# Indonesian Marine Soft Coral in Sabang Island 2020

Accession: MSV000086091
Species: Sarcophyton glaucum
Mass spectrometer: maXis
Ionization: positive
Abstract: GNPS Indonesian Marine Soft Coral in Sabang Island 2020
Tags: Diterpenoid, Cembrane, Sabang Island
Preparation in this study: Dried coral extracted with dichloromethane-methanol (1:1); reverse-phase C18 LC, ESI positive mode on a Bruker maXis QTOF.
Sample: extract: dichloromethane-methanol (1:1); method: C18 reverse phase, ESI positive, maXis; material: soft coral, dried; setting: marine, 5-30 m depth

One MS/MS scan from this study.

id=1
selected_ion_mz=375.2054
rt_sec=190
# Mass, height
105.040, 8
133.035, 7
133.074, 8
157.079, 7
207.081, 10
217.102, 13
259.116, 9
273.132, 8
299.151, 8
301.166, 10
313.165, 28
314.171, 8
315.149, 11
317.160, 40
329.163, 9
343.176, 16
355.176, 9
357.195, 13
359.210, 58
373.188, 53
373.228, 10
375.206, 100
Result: Losses from the precursor: H2O to 357.195, C2H6O to 329.163.
